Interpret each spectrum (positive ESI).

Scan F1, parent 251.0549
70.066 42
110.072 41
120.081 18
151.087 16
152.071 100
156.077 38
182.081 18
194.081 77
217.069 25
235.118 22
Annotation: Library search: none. No confident formula. Mass differences fit H2S to 217.069. Fragments with one fitting formula: 156.077 C6H10N3O2+, 110.072 C5H8N3+. Possible markers: 110.072 (histidine immonium). Retention 443 s.

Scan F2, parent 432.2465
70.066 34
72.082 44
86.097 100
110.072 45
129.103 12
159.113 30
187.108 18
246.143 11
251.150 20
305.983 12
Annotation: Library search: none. No confident formula. Fragments with one fitting formula: 159.113 C7H15N2O2+, 129.103 C6H13N2O+, 110.072 C5H8N3+, 86.097 C5H12N+. Possible markers: 110.072 (histidine immonium), 86.097 (leucine or isoleucine immonium). Retention 445 s.

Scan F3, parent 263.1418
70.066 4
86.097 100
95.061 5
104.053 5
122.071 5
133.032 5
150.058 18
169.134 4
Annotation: Main product ions: 150.058 C5H12NO2S+, 104.053 C4H10NS+, 86.097 C5H12N+. Ion C11H23N2O3S+, likely [M+H]+ of C11H22N2O3S; structure open. Likely class: Carboxylic acids and derivatives. Estimated probability 0.92. Retention 446 s.
Structure candidates for C11H22N2O3S [M+H]+, most likely first: 0.17 Leu-met, CSCCC(NC(=O)C(N)CC(C)C)C(=O)O; 0.07 H-Ile-Met-OH, CCC(C)C(N)C(=O)NC(CCSC)C(=O)O; 0.76 something else

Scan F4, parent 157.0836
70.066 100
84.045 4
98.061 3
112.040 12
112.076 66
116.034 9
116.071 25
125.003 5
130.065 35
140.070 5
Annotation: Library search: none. No confident formula. Fragments with one fitting formula: 116.071 C5H10NO2+, 112.076 C6H10NO+, 112.040 C5H6NO2+. Retention 447 s.

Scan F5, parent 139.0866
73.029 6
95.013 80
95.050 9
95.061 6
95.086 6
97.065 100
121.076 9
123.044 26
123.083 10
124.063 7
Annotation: Assigned ions: 121.076 C7H9N2+, 97.065 C6H9O+, 95.050 C6H7O+. Ion formula probably C7H11N2O+. Much of the strong signal is not assigned to this ion. Retention 449 s.

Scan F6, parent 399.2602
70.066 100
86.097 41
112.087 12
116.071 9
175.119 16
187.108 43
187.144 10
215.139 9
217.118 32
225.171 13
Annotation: Assigned ions: 187.108 C8H15N2O3+, 86.097 C5H12N+, 70.066 C4H8N+. Ion C19H35N4O5+, likely [M+H]+ of C19H34N4O5; structure open. Estimated probability 0.80. Retention 450 s.

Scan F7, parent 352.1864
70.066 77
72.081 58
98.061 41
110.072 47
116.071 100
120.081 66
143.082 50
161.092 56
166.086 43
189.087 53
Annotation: Ion C17H26N3O5+, likely [M+H]+ of C17H25N3O5; structure open. Estimated probability 0.81. Retention 451 s.

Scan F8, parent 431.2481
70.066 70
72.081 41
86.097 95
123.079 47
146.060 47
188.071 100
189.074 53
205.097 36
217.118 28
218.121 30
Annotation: Ion formula probably C19H35N4O7+. This scan alone may not settle the call. Estimated probability 0.62. Retention 452 s.

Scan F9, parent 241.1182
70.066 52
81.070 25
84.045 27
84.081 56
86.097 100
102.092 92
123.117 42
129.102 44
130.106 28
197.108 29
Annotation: Ion formula probably C11H17N2O4+. Estimated probability 0.79. Retention 453 s.

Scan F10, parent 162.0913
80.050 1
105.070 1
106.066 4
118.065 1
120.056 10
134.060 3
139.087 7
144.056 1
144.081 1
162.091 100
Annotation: Peaks explained: 134.060 C8H8NO+, 106.066 C7H8N+, 105.070 C8H9+. Ion formula probably C10H12NO+. Retention 454 s.

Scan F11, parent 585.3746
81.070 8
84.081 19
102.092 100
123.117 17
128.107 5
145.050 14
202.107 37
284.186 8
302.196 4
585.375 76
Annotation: Assigned ions: 202.107 C9H16NO4+, 102.092 C5H12NO+. Ion formula probably C30H53N2O9+. Estimated probability 0.69. Retention 456 s.
Structure candidates for C30H52N2O9 [M+H]+, most likely first: 0.10 CC1(C)CC(OC(=O)CCC(=O)OC2CC(C)(C)N(CCOC(=O)CCC(=O)O)C(C)(C)C2)CC(C)(C)N1CCO (in silico); 0.90 something else

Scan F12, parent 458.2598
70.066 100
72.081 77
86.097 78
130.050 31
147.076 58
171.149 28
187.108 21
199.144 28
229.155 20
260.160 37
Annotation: Ion formula probably C20H36N5O7+. This scan alone may not settle the call. Estimated probability 0.71. Retention 456 s.

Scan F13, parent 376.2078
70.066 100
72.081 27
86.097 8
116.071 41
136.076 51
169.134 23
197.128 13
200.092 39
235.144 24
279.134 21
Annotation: Ion formula probably C16H30N3O7+. Another ion of the same compound would help confirm this. Estimated probability 0.85. Retention 457 s.

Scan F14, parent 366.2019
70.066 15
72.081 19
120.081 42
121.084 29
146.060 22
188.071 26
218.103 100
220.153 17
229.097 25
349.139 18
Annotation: Ion formula probably C18H28N3O5+. This scan alone may not settle the call. Estimated probability 0.72. Retention 457 s.

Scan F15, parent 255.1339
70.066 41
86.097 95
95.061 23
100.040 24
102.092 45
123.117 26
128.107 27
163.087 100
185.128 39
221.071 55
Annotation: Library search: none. No confident formula. Fragments with one fitting formula: 128.107 C7H14NO+, 123.117 C9H15+, 102.092 C5H12NO+, 100.040 C4H6NO2+, 95.061 C5H7N2+, 86.097 C5H12N+. Possible markers: 86.097 (leucine or isoleucine immonium). Retention 458 s.

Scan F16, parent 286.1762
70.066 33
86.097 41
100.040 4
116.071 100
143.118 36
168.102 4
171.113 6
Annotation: Peaks explained: 116.071 C5H10NO2+, 86.097 C5H12N+. Tentatively Ala-Val-Pro, CC(N)C(=O)NC(C(=O)N1CCCC1C(=O)O)C(C)C or a related isomer (C13H23N3O4, [M+H]+). Likely class: Carboxylic acids and derivatives. Estimated probability 0.52. Retention 458 s.
Structure candidates for C13H23N3O4 [M+H]+, most likely first: 0.31 Ala-Val-Pro, CC(N)C(=O)NC(C(=O)N1CCCC1C(=O)O)C(C)C; 0.04 Val-Ala-Pro, CC(NC(=O)C(N)C(C)C)C(=O)N1CCCC1C(=O)O; 0.04 CC(C)CC(N)C(=O)NCC(=O)N1CCCC1C(=O)O; 0.61 something else

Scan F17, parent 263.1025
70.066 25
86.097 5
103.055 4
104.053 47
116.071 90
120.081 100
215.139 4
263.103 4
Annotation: Peaks explained: 120.081 C8H10N+, 116.071 C5H10NO2+, 70.066 C4H8N+. Ion formula probably C13H15N2O4+. Likely class: Carboxylic acids and derivatives. Estimated probability 0.68. Retention 459 s.
Structure candidates for C13H14N2O4 [M+H]+, most likely first: 0.07 O=C(O)CC1NC(=O)C(Cc2ccccc2)NC1=O; 0.04 6-amino-3-benzyl-1,4-oxazocane-2,5,8-trione, NC1CC(=O)OC(=O)C(Cc2ccccc2)NC1=O; 0.89 something else

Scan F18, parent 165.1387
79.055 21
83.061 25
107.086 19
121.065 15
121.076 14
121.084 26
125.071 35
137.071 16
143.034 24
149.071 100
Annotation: Ion formula probably C10H17N2+. This scan alone may not settle the call. Much of the strong signal is not assigned to this ion. Retention 460 s.

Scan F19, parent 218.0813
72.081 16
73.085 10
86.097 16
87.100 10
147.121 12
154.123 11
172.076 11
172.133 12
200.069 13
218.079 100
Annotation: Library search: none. No confident formula. Mass differences fit CH2O2 to 172.076. Retention 461 s.

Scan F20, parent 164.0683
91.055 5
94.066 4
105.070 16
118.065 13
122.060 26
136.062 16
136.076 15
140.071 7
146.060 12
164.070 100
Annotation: Peaks explained: 136.076 C8H10NO+, 122.060 C7H8NO+, 105.070 C8H9+. Ion C9H10NO2+, likely [M+H]+ of C9H9NO2; structure open. Estimated probability 0.77. Retention 462 s.

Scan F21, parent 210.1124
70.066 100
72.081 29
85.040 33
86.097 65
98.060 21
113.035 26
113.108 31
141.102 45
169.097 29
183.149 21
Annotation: The ion is C11H16NO3+. Much of the strong signal is not assigned to this ion. Retention 463 s.

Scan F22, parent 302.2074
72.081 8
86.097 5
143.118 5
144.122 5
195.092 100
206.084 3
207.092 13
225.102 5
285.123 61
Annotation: Fragments: 143.118 C7H15N2O+, 86.097 C5H12N+, 72.081 C4H10N+. Ion C14H28N3O4+, likely [M+H]+ of C14H27N3O4; structure open. Much of the strong signal is not assigned to this ion. Retention 463 s.

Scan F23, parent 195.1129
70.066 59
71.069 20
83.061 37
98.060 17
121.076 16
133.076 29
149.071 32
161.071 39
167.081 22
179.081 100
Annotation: Fragments: 179.081 C9H11N2O2+, 161.071 C9H9N2O+, 83.061 C4H7N2+, 70.066 C4H8N+. Ion formula probably C10H15N2O2+. Estimated probability 0.81. Retention 463 s.

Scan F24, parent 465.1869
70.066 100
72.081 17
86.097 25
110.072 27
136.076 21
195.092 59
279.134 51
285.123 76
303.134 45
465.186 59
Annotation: Ion C22H29N2O9+, likely [M+H]+ of C22H28N2O9; structure open. This scan alone may not settle the call. Estimated probability 0.87. Retention 464 s.

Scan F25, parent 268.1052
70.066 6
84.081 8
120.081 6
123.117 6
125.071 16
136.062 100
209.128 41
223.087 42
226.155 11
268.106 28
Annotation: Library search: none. No confident formula. Fragments with one fitting formula: 136.062 C5H6N5+, 125.071 C6H9N2O+, 120.081 C8H10N+, 84.081 C5H10N+, 70.066 C4H8N+. Possible markers: 136.062 (protonated adenine). Retention 465 s.

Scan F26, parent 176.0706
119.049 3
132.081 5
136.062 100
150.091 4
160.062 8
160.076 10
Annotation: The ion is C10H10NO2+. This scan alone may not settle the call. Much of the strong signal is not assigned to this ion. Retention 467 s.

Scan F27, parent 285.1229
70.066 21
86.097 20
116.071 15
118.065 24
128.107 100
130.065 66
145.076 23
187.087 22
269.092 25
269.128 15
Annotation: Ion C16H17N2O3+, likely [M+H]+ of C16H16N2O3; structure open. This scan alone may not settle the call. Estimated probability 0.71. Retention 467 s.

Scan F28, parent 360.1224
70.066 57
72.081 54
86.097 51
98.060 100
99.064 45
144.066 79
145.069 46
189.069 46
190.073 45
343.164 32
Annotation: Assigned ions: 144.066 C6H10NO3+, 98.060 C5H8NO+. Tentatively Isopenicillin N, CC1(C)SC2C(NC(=O)CCCC(N)C(=O)O)C(=O)N2C1C(=O)O or a related isomer (C14H21N3O6S, [M+H]+). Estimated probability 0.52. Retention 469 s.
Structure candidates for C14H21N3O6S [M+H]+, most likely first: 0.42 Isopenicillin N, CC1(C)SC2C(NC(=O)CCCC(N)C(=O)O)C(=O)N2C1C(=O)O; 0.58 something else

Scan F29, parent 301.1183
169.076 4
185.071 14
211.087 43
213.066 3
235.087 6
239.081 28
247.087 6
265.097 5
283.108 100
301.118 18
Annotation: Fragment formulas: 283.108 C16H15N2O3+, 247.087 C16H11N2O+, 239.081 C14H11N2O2+, 235.087 C15H11N2O+, 211.087 C13H11N2O+, 185.071 C11H9N2O+. [M+H]+ of C16H16N2O4; best candidate, uncertain: 3,4,5-trihydroxy-1-(9H-pyrido[3,4-b]indol-1-yl)pentan-1-one, O=C(CC(O)C(O)CO)c1nccc2c1[nH]c1ccccc12. Likely class: Harmala alkaloids. Estimated probability 0.64. Retention 469 s.
Structure candidates for C16H16N2O4 [M+H]+, most likely first: 0.64 3,4,5-trihydroxy-1-(9H-pyrido[3,4-b]indol-1-yl)pentan-1-one, O=C(CC(O)C(O)CO)c1nccc2c1[nH]c1ccccc12; 0.03 3,4,5-trihydroxy-2-(9H-pyrido[3,4-b]indol-1-yl)pentanal, O=CC(c1nccc2c1[nH]c1ccccc12)C(O)C(O)CO; 0.33 something else

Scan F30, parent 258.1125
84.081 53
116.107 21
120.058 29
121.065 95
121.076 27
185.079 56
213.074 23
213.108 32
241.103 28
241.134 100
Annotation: Main product ions: 121.065 C8H9O+, 84.081 C5H10N+. Ion C15H16NO3+, likely [M+H]+ of C15H15NO3; structure open. Retention 469 s.

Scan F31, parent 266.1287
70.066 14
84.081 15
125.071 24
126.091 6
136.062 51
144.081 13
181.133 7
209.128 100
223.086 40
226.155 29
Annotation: Ion formula probably C16H16N3O+. Another ion of the same compound would help confirm this. Retention 470 s.

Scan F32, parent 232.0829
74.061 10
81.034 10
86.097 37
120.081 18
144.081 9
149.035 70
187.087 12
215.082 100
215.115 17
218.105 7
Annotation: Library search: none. No confident formula. Fragments with one fitting formula: 86.097 C5H12N+, 81.034 C5H5O+, 74.061 C3H8NO+. Possible markers: 86.097 (leucine or isoleucine immonium). Retention 470 s.

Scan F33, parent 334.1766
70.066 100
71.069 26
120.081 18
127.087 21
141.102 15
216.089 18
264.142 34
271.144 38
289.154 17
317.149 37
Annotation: Ion C17H24N3O4+, likely [M+H]+ of C17H23N3O4; structure open. This scan alone may not settle the call. Estimated probability 0.87. Retention 471 s.

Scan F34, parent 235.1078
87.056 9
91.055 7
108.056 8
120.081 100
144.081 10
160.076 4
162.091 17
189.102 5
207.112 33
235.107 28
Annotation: Fragments: 207.112 C11H15N2O2+, 120.081 C8H10N+. Tentatively CYCLO(-PHE-SER), O=C1NC(Cc2ccccc2)C(=O)NC1CO or a related isomer (C12H14N2O3, [M+H]+). Likely class: Carboxylic acids and derivatives. Estimated probability 0.61. Retention 471 s.
Structure candidates, most likely first: 0.61 CYCLO(-PHE-SER), O=C1NC(Cc2ccccc2)C(=O)NC1CO as [M+H]+; 0.06 Ser-phe, NC(CO)C(=O)NC(Cc1ccccc1)C(=O)O as [M+H-H2O]+; 0.33 something else

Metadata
MS platform: Q Exactive
Extract: methanol
Medium: MYM
Run type: medium control
Title: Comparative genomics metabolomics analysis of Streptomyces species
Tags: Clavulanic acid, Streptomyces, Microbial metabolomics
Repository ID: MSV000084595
